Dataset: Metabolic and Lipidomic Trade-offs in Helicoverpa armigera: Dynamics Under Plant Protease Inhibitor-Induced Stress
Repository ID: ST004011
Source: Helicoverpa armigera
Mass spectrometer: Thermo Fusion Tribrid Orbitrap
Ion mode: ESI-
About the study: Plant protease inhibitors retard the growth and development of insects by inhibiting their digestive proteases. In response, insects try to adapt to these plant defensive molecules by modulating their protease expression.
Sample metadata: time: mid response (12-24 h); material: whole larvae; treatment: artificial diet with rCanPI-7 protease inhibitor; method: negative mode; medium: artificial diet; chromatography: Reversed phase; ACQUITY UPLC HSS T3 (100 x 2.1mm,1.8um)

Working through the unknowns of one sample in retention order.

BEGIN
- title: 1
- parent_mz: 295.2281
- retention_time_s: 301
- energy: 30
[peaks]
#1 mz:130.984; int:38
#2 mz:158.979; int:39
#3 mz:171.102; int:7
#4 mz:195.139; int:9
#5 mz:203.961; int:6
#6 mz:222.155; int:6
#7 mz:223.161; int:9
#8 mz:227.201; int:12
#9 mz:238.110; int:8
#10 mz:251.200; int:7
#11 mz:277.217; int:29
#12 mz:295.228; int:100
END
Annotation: The ion is C18H31O3-.

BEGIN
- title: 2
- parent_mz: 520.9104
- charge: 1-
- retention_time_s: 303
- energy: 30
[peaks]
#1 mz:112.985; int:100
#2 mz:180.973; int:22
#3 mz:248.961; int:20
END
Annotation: Reads as inorganic or metal-containing ion.

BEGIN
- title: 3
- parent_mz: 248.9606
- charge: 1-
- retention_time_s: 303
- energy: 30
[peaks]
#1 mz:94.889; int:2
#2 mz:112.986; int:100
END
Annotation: Reads as inorganic or metal-containing ion.

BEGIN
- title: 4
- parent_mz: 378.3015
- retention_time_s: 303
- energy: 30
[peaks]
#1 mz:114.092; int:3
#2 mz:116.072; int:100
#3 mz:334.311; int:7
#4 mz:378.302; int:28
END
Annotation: A weak lead: FA 18:2 amide of valine, C23H41NO3, [M-H]-.
Assigned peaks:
116.072 C5H10NO2-
334.311 C22H40NO- (CO2 lost)
378.302 C23H40NO3- precursor

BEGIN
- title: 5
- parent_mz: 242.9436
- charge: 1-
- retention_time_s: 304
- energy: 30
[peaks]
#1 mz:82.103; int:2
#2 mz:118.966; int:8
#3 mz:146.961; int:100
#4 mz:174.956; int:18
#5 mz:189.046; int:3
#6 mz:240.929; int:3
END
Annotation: Reads as inorganic or metal-containing ion. This scan alone may not settle the call.

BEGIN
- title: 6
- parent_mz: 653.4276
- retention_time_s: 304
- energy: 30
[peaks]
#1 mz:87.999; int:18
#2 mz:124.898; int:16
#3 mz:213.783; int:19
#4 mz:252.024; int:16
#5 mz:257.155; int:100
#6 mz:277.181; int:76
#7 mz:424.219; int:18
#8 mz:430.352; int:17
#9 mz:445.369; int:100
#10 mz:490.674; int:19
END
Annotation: Best ion formula, uncertain: C36H61O10-. This scan alone may not settle the call. The spectrum may be mixed.
Assigned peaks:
257.155 C17H21O2-
277.181 C17H25O3-
445.369 C29H49O3-

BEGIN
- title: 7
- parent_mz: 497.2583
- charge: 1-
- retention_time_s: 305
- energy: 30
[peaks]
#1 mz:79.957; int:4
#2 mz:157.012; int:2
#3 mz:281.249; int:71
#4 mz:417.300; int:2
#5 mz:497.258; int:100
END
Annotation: C26H41O7S-; most likely C26H42O7S as [M-H]-. No structure assigned.
Assigned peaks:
281.249 C18H33O2-
497.258 C26H41O7S- precursor

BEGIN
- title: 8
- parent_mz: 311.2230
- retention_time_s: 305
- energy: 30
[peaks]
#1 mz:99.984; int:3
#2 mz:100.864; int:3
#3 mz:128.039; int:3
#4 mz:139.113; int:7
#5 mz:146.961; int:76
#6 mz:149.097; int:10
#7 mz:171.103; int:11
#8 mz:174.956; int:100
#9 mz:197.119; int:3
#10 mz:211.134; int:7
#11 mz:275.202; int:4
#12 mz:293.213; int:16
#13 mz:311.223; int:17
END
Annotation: Best ion formula, uncertain: C18H31O4-. Some main peaks are unassigned, so the spectrum may be mixed.
